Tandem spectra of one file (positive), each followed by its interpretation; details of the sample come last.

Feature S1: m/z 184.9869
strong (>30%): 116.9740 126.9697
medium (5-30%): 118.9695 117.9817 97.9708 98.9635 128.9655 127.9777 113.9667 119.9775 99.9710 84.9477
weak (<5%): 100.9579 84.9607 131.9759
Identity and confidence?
Likely inorganic or metal-containing ion. Elutes at 12.3 min.

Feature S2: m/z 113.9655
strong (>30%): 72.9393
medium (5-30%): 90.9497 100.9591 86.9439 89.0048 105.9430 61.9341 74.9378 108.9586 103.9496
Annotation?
Likely inorganic or metal-containing ion. Elutes at 12.3 min.

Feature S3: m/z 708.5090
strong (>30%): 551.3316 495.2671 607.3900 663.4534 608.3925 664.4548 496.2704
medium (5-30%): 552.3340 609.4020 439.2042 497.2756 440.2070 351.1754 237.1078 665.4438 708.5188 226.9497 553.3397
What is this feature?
Precursor loses C2H7N to 663.4534. Ranked ion formulas (unconfirmed): C40H70NO9+, score 0.10. Elutes at 11.2 min.

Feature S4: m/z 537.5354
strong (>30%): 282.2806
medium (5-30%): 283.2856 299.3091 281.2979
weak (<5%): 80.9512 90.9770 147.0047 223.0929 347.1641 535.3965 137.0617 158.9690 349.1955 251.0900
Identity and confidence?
Tentatively N-[2-(hexadecanoylamino)ethyl]hexadecanamide, CCCCCCCCCCCCCCCC(=O)NCCNC(=O)CCCCCCCCCCCCCCC or a related isomer (C34H68N2O2, [M+H]+). Class: Fatty Acyls. Elutes at 11.4 min.
Candidates for C34H68N2O2 [M+H]+, with the chance of each: 66% N-[2-(hexadecanoylamino)ethyl]hexadecanamide, CCCCCCCCCCCCCCCC(=O)NCCNC(=O)CCCCCCCCCCCCCCC; 34% something else
Fragment ions: m/z 281.2979 C18H37N2+; m/z 282.2806 C18H36NO+; m/z 299.3091 C18H39N2O+

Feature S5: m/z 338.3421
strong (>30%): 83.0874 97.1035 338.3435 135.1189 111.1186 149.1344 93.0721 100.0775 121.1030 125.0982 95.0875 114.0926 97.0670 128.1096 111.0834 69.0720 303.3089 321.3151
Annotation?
A weak lead: FA 22:1 amide, C22H43NO, [M+H]+. Elutes at 9.8 min.
Fragment ions: m/z 69.0720 C5H9+; m/z 83.0874 C6H11+; m/z 93.0721 C7H9+; m/z 95.0875 C7H11+; m/z 97.0670 C6H9O+; m/z 97.1035 C7H13+; m/z 100.0775 C5H10NO+; m/z 111.0834 C7H11O+; m/z 111.1186 C8H15+; m/z 114.0926 C6H12NO+; m/z 121.1030 C9H13+; m/z 125.0982 C8H13O+; m/z 128.1096 C7H14NO+; m/z 135.1189 C10H15+; m/z 149.1344 C11H17+; m/z 303.3089 C22H39+ (H2O + NH3 lost); m/z 338.3435 precursor

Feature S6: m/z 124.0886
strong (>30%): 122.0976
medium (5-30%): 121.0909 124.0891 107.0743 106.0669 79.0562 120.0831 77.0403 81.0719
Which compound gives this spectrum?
Fragments with one fitting formula: 81.0719 C6H9+, 79.0562 C6H7+. Elutes at 11.1 min.

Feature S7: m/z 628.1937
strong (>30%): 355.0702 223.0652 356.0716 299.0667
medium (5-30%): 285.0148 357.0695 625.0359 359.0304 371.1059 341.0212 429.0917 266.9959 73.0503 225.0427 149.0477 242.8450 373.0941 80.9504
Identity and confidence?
Likely siloxane background ion. Elutes at 9.0 min.

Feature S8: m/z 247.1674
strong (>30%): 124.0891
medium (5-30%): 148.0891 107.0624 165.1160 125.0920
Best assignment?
Ion formula probably C12H19N6+. Elutes at 9.6 min.
Fragment ions: m/z 107.0624 C6H7N2+; m/z 124.0891 C6H10N3+; m/z 148.0891 C8H10N3+ (C4H9N3 lost); m/z 165.1160 C8H13N4+ (C4H6N2 lost)

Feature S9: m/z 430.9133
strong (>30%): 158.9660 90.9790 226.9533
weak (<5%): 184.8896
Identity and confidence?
Likely inorganic or metal-containing ion. Elutes at 12.2 min.

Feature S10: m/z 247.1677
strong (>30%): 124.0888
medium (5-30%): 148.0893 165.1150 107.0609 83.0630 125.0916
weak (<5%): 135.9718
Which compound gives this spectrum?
Ion formula probably C12H19N6+. Elutes at 11.2 min.
Fragment ions: m/z 83.0630 C4H7N2+; m/z 107.0609 C6H7N2+; m/z 124.0888 C6H10N3+; m/z 148.0893 C8H10N3+ (C4H9N3 lost); m/z 165.1150 C8H13N4+ (C4H6N2 lost)

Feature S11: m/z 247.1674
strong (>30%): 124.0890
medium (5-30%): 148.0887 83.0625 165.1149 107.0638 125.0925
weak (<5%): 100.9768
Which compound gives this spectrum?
Ion formula probably C12H19N6+. Elutes at 8.6 min.
Fragment ions: m/z 83.0625 C4H7N2+; m/z 124.0890 C6H10N3+; m/z 148.0887 C8H10N3+ (C4H9N3 lost); m/z 165.1149 C8H13N4+ (C4H6N2 lost)

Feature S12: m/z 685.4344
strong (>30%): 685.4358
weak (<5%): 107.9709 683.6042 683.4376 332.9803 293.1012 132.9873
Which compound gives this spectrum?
Ion formula C42H63NaO4P+; adduct and structure open. Another ion of the same compound would help confirm this. Elutes at 11.2 min.

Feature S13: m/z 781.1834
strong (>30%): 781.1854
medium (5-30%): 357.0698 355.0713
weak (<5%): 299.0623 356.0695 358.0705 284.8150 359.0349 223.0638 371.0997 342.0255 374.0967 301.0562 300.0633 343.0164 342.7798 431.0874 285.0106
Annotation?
Likely siloxane background ion. This scan alone may not settle the call. Elutes at 10.0 min.

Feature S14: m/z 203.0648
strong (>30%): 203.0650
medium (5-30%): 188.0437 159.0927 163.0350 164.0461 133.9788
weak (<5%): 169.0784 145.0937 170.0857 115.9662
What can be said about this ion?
C11H11N2S+; most likely C11H10N2S as [M+H]+. No structure assigned. Class: Benzimidazoles. Elutes at 12.1 min.
Candidates, with the chance of each: 27% 1,6-dimethyl-[1,3]thiazolo[3,2-a]benzimidazole, Cc1ccc2c(c1)nc1scc(C)n12 as [M+H]+; 15% 1,4-dimethyl-[1,3]thiazolo[3,2-a]benzimidazol-4-ium, Cc1csc2n1c1ccccc1[n+]2C as [M]+; 10% Cc1ccc2nc3scc(C)n3c2c1 as [M+H]+ (in silico); 48% something else
Fragment ions: m/z 159.0927 C10H11N2+ (CS lost); m/z 163.0350 C8H7N2S+ (C3H4 lost); m/z 169.0784 C11H9N2+ (H2S lost); m/z 203.0650 precursor

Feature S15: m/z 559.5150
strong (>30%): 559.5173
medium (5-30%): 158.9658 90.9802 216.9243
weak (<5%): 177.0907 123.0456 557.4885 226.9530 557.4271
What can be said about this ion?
Likely inorganic or metal-containing ion. Elutes at 11.6 min.

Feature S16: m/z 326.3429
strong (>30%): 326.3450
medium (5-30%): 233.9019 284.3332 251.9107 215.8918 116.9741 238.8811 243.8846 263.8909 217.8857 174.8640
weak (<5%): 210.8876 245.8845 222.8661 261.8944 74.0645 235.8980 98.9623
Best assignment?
Ion formula probably C21H44NO+. This scan alone may not settle the call. Elutes at 9.6 min.

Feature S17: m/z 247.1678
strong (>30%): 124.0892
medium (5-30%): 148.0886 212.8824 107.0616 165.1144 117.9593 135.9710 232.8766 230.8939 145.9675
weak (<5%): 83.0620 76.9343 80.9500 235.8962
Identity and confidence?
Ion formula probably C12H19N6+. Elutes at 10.7 min.
Fragment ions: m/z 83.0620 C4H7N2+; m/z 107.0616 C6H7N2+; m/z 124.0892 C6H10N3+; m/z 148.0886 C8H10N3+ (C4H9N3 lost); m/z 165.1144 C8H13N4+ (C4H6N2 lost)

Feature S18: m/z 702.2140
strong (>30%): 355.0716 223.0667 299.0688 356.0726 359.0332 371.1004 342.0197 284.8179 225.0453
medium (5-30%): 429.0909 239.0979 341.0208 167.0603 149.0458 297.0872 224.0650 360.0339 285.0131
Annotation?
Likely siloxane background ion. Elutes at 9.5 min.

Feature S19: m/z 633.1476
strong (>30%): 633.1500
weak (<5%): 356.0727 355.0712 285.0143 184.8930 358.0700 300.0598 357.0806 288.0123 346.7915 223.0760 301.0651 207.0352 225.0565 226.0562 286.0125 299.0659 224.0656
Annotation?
Ion formula probably C27H30NaO16+. This scan alone may not settle the call. Elutes at 9.0 min.
Fragment ions: m/z 285.0143 C7H9O12+; m/z 299.0659 C9H15O11+; m/z 633.1500 precursor

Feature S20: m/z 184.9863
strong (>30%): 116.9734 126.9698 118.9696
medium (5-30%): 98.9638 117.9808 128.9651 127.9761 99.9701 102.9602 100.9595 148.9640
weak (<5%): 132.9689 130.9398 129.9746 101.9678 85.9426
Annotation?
Likely inorganic or metal-containing ion. Elutes at 11.3 min.

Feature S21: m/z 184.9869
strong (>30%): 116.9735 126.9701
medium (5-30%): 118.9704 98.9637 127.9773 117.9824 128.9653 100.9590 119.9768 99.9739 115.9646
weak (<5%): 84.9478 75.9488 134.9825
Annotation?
Likely inorganic or metal-containing ion. Elutes at 10.6 min.

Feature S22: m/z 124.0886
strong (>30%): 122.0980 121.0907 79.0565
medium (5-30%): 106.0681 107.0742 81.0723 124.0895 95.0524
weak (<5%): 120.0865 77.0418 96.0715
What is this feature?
Fragments with one fitting formula: 81.0723 C6H9+, 79.0565 C6H7+. Elutes at 11.7 min.

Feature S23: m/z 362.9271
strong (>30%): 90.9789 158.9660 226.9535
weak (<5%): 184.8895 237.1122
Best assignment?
Likely inorganic or metal-containing ion. Elutes at 12.2 min.

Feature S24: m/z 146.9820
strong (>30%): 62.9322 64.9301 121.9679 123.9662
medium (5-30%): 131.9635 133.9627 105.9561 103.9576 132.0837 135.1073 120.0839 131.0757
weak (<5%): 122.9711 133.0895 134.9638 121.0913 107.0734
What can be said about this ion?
Likely inorganic or metal-containing ion. Elutes at 12.2 min.

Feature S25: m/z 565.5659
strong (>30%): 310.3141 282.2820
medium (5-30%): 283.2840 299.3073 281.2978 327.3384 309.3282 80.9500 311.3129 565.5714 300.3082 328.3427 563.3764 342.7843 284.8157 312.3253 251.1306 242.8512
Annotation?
Likely N-[2-(hexadecanoylamino)ethyl]octadecanamide, CCCCCCCCCCCCCCCCCC(=O)NCCNC(=O)CCCCCCCCCCCCCCC or a close isomer (C36H72N2O2, [M+H]+). Elutes at 9.8 min.
Candidates for C36H72N2O2 [M+H]+, with the chance of each: 72% N-[2-(hexadecanoylamino)ethyl]octadecanamide, CCCCCCCCCCCCCCCCCC(=O)NCCNC(=O)CCCCCCCCCCCCCCC; 28% something else
Fragment ions: m/z 281.2978 C18H37N2+; m/z 282.2820 C18H36NO+; m/z 299.3073 C18H39N2O+; m/z 309.3282 C20H41N2+; m/z 310.3141 C20H40NO+; m/z 327.3384 C20H43N2O+; m/z 565.5714 precursor

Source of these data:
Sample origin: Mus musculus
MS platform: maXis
Material: feces
Time: day 1 of C21
Genotype: TH-Cre
Treatment: control virus (no DREADD) with C21
Repository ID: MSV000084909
